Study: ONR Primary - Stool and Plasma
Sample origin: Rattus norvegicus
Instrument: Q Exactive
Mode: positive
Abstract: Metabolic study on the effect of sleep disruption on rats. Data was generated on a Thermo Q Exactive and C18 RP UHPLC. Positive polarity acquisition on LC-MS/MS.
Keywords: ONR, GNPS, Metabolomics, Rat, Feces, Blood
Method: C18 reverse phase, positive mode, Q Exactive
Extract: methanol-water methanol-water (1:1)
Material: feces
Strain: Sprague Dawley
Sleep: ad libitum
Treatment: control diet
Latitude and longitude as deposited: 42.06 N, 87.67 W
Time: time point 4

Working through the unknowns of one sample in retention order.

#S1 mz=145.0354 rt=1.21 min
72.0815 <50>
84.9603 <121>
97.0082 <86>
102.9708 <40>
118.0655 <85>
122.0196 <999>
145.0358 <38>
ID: No annotation.

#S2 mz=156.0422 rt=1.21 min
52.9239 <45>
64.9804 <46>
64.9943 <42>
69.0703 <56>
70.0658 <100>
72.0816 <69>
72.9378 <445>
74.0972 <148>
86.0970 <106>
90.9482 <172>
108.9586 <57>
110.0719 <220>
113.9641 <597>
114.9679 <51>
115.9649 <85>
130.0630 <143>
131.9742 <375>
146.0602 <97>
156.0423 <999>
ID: Fragments with one fitting formula: 72.0816 C4H10N+.

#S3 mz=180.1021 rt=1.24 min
56.9660 <33>
57.0710 <31>
71.0864 <40> C5H11+
72.0817 <39>
109.0766 <149>
115.9801 <30>
120.0811 <999> C8H10N+
121.0651 <80> C8H9O+
121.0853 <32>
123.0919 <64>
140.1286 <36>
174.9851 <64>
180.1022 <116> C10H14NO2+ precursor
ID: Tentatively Methyl l-phenylalaninate, COC(=O)C(N)Cc1ccccc1 (C10H13NO2, [M+H]+). Confidence 0.59.
Structure candidates for C10H13NO2 [M+H]+, most likely first: Methyl l-phenylalaninate, COC(=O)C(N)Cc1ccccc1: 0.59; other: 0.41

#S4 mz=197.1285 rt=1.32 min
54.0706 <62>
83.0610 <157> C4H7N2+
84.0814 <298> C5H10N+
86.0973 <87> C5H12N+
130.0867 <121> C6H12NO2+ (*CCCCC(N)C(=O)O)
134.0966 <999> C9H12N+
197.1286 <476> C10H17N2O2+ precursor
ID: Likely alpha-Amino-1H-pyrrole-1-hexanoic acid, NC(CCCCn1cccc1)C(=O)O (C10H16N2O2, [M+H]+). Confidence 0.70.
Structure candidates for C10H16N2O2 [M+H]+, most likely first: alpha-Amino-1H-pyrrole-1-hexanoic acid, NC(CCCCn1cccc1)C(=O)O: 0.70; other: 0.30

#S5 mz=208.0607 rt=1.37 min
56.9657 <83>
149.0601 <46> C9H9O2+
149.1080 <109>
162.0551 <999> C9H8NO2+
183.0329 <62>
201.0439 <51>
203.9379 <36>
208.0607 <122> C10H10NO4+ precursor
ID: Likely formula C10H9NO4 ([M+H]+, ion C10H10NO4+). Confidence 0.89.
Structure candidates for C10H9NO4 [M+H]+, most likely first: JS-1, O=C(O)C1Cc2cc(O)c(O)cc2C=N1: 0.07; O=C1NC(C(=O)O)Cc2ccc(O)cc21: 0.06; 2-(5,6-dihydroxy-1H-indol-3-yl)acetic acid, O=C(O)Cc1c[nH]c2cc(O)c(O)cc12: 0.03; other: 0.84

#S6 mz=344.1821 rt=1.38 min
70.0659 <999> C4H8N+
72.0815 <99> C4H10N+
84.0813 <73> C5H10N+
86.0971 <324> C5H12N+
88.0400 <79> C3H6NO2+
116.8655 <52>
129.1024 <55> C6H13N2O+
132.1019 <96> C6H14NO2+
150.8866 <64>
155.0816 <58> C7H11N2O2+
182.0027 <54>
185.0925 <485> C8H13N2O3+
186.0945 <56>
213.0865 <181> C9H13N2O4+
229.1549 <284> C11H21N2O3+
258.9073 <53>
265.9523 <52>
267.1338 <123> C13H19N2O4+
309.1459 <83> C15H21N2O5+
344.1809 <86> C15H26N3O6+ precursor
ID: Tentatively Asp-Pro-Ile, CCC(C)C(NC(=O)C1CCCN1C(=O)C(N)CC(=O)O)C(=O)O or a related isomer (C15H25N3O6, [M+H]+). Confidence 0.52.
Structure candidates for C15H25N3O6 [M+H]+, most likely first: Asp-Pro-Ile, CCC(C)C(NC(=O)C1CCCN1C(=O)C(N)CC(=O)O)C(=O)O: 0.24; Asp-Pro-Leu, CC(C)CC(NC(=O)C1CCCN1C(=O)C(N)CC(=O)O)C(=O)O: 0.16; other: 0.60

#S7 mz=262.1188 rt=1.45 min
56.0503 <68> C3H6N+
70.0657 <100> C4H8N+
71.0718 <54>
82.9389 <61>
85.0404 <169> C3H5N2O+
86.0970 <156> C5H12N+
104.0534 <272>
120.0808 <69> C8H10N+
129.1022 <85>
130.0654 <205> C9H8N+
132.0811 <307> C9H10N+
146.0599 <169> C9H8NO+
159.0920 <119> C10H11N2+
187.0879 <119> C11H11N2O+
188.0709 <999> C11H10NO2+
189.0736 <76>
205.0981 <215> C11H13N2O2+
216.1137 <268> C12H14N3O+
243.7718 <67>
ID: [M+H]+ of C13H15N3O3; probably Glycyl-tryptophan, NCC(=O)NC(Cc1c[nH]c2ccccc12)C(=O)O or a near isomer. Class: Carboxylic acids and derivatives. Confidence 0.71.
Structure candidates for C13H15N3O3 [M+H]+, most likely first: Glycyl-tryptophan, NCC(=O)NC(Cc1c[nH]c2ccccc12)C(=O)O: 0.71; other: 0.29

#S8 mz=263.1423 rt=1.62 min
56.0503 <282> C3H6N+
61.0115 <108> C2H5S+
70.0659 <53> C4H8N+
85.0406 <39>
86.0969 <90> C5H12N+
104.0534 <999> C4H10NS+
116.0707 <179> C5H10NO2+
120.0810 <139> C8H10N+
132.0814 <89> C9H10N+
132.1020 <55> C6H14NO2+
188.0709 <236>
189.0739 <81>
205.0977 <63>
215.1400 <69> C10H19N2O3+
216.1138 <55>
238.0383 <57>
263.1420 <81> C11H23N2O3S+ precursor
ID: Likely formula C11H22N2O3S ([M+H]+, ion C11H23N2O3S+). Class: Carboxylic acids and derivatives. Confidence 0.94.
Structure candidates for C11H22N2O3S [M+H]+, most likely first: methionylisoleucine, CCC(C)C(NC(=O)C(N)CCSC)C(=O)O: 0.30; Met-Leu, CSCCC(N)C(=O)NC(CC(C)C)C(=O)O: 0.17; other: 0.53

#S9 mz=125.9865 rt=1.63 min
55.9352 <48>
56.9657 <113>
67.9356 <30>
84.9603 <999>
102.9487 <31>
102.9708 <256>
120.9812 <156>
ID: Reads as calcium adduct ion (CaC3H4NO2+). Confidence 0.65.

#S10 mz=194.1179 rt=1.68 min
58.0659 <170> C3H8N+
84.9603 <43>
107.0497 <23>
135.0443 <674> C8H7O2+
136.0476 <40>
194.1178 <999> C11H16NO2+ precursor
ID: Tentatively (4-carboxyphenyl)methyl-trimethylazanium, C[N+](C)(C)Cc1ccc(C(=O)O)cc1 (C11H16NO2, [M]+). Confidence 0.57.
Structure candidates for C11H16NO2 [M]+, most likely first: (4-carboxyphenyl)methyl-trimethylazanium, C[N+](C)(C)Cc1ccc(C(=O)O)cc1: 0.57; (3-carboxyphenyl)methyl-trimethylazanium, C[N+](C)(C)Cc1cccc(C(=O)O)c1: 0.06; other: 0.37

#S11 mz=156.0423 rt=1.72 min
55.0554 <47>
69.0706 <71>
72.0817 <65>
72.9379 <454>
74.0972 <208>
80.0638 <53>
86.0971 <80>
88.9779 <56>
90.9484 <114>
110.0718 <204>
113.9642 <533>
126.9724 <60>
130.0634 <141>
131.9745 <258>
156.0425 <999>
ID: Not annotated.

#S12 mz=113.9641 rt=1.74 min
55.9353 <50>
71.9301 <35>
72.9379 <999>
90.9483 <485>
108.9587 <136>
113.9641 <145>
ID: Reads as iron adduct ion (FeC2H4NO+). Confidence 0.97.

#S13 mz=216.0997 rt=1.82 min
56.0684 <43>
57.9008 <45>
70.0659 <131> C4H8N+
72.0816 <90> C4H10N+
84.0816 <49> C5H10N+
86.0973 <144> C5H12N+
116.0915 <47>
157.0262 <999> C8H6NaO2+
216.1001 <135> C11H15NNaO2+ precursor
ID: Likely formula C11H15NO2 ([M+Na]+, ion C11H15NNaO2+). This scan alone may not settle the call. Confidence 0.72.

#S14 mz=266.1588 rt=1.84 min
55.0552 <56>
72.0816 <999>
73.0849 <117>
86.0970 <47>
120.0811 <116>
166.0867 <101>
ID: Tentatively Valylphenylalanine, CC(C)C(N)C(=O)NC(Cc1ccccc1)C(=O)O or a related isomer (C14H20N2O3, [M+H]+). What was isolated is the M+1 isotope of that ion. Confidence 0.51.

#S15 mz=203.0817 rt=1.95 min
70.0661 <41>
86.0973 <191>
87.9527 <37>
90.0122 <36>
130.0657 <105> C9H8N+
143.1180 <96>
146.1179 <89>
157.0761 <999> C10H9N2+
185.0716 <55> C11H9N2O+
203.0817 <771> C11H11N2O2+ precursor
ID: Likely formula C11H10N2O2 ([M+H]+, ion C11H11N2O2+). This scan alone may not settle the call. Confidence 0.82.

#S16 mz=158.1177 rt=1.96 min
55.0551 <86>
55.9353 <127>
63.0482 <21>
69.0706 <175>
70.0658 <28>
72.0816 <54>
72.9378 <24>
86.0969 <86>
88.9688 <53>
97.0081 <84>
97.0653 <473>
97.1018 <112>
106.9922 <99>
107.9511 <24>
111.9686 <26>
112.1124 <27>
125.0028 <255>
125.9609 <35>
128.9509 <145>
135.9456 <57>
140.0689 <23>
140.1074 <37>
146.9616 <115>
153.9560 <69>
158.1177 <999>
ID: Likely formula C8H15NO2 ([M+H]+, ion C8H16NO2+).

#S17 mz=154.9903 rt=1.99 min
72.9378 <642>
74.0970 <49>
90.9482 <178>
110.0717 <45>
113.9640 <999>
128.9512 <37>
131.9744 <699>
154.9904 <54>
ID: Likely inorganic or metal-containing ion. Confidence 0.80.

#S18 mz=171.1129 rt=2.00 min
55.0550 <60> C4H7+
56.9656 <42>
69.0706 <42> C5H9+
72.0451 <79> C3H6NO+
72.0815 <597> C4H10N+
75.0560 <156> C2H7N2O+
84.0811 <44> C5H10N+
86.0970 <999> C5H12N+
87.1000 <38>
89.0716 <151> C3H9N2O+
89.9406 <64>
125.9612 <54>
126.0918 <90> C7H12NO+
130.9668 <88>
133.0362 <41>
143.1181 <340> C7H15N2O+
148.9777 <226>
ID: Likely formula C8H14N2O2 ([M+H]+, ion C8H15N2O2+). Confidence 0.72.
Structure candidates for C8H14N2O2 [M+H]+, most likely first: 2-methyl-5-propan-2-yl-2,5-dihydropyrazine-3,6-diol, CC1N=C(O)C(C(C)C)N=C1O: 0.10; 3-(2-methylpropyl)piperazine-2,5-dione, CC(C)CC1NC(=O)CNC1=O: 0.04; other: 0.86

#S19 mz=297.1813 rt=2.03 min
84.0813 <89> C5H10N+
86.0970 <132> C5H12N+
97.0767 <69> C5H9N2+
110.0716 <60>
120.0809 <95> C8H10N+
129.1029 <55> C6H13N2O+
136.0757 <75> C8H10NO+
137.0793 <66>
165.1574 <46>
197.1292 <219> C10H17N2O2+
264.9146 <46>
297.1815 <999> C15H25N2O4+ precursor
ID: Best ion formula, uncertain: C15H25N2O4+. This scan alone may not settle the call. Confidence 0.78.
